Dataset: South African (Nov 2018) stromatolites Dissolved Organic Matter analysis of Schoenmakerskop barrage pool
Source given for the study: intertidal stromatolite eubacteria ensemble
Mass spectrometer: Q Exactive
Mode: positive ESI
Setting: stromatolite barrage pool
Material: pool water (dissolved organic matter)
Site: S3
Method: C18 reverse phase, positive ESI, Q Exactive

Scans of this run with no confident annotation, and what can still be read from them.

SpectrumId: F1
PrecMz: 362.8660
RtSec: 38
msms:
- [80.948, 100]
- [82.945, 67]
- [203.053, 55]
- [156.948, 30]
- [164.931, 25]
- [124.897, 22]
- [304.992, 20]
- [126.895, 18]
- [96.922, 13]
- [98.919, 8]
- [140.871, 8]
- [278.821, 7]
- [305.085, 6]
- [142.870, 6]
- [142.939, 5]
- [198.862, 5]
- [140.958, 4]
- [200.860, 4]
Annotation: Likely inorganic or metal-containing ion.

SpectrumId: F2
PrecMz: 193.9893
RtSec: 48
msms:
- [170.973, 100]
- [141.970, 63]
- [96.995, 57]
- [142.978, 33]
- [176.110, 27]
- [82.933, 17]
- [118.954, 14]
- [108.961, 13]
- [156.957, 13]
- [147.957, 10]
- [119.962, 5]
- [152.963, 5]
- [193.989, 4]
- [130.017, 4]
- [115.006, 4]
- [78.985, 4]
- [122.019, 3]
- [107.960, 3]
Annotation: Likely inorganic or metal-containing ion.

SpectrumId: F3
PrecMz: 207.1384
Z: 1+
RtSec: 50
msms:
- [207.138, 100, "C13H19O2+ (precursor)"]
- [178.986, 63]
- [165.127, 56, "C11H17O+ (loss of C2H2O)"]
- [84.960, 48]
- [151.075, 42, "C9H11O2+ (loss of C4H8)"]
- [189.127, 41, "C13H17O+ (loss of H2O)"]
- [149.096, 35, "C10H13O+ (loss of C3H6O)"]
- [147.117, 33, "C11H15+ (loss of C2H4O2)"]
- [109.065, 32, "C7H9O+ (loss of C6H10O)"]
- [119.085, 27, "C9H11+ (loss of C4H8O2)"]
- [123.080, 27]
- [161.096, 26, "C11H13O+ (loss of C2H6O)"]
- [107.086, 22, "C8H11+"]
- [105.070, 22, "C8H9+"]
- [165.007, 20]
- [95.049, 19, "C6H7O+"]
- [121.101, 19]
- [137.060, 18, "C8H9O2+ (loss of C5H10)"]
Annotation: The ion is C13H19O2+.
Chance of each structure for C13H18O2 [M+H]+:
  4-Oxo-b-ionone, CC(=O)C=CC1=C(C)C(=O)CCC1(C)C: 11%
  3,5,5-trimethyl-4-[(E)-3-oxobut-1-enyl]cyclohex-2-en-1-one, CC(=O)C=CC1C(C)=CC(=O)CC1(C)C: 6%
  not listed: 83%
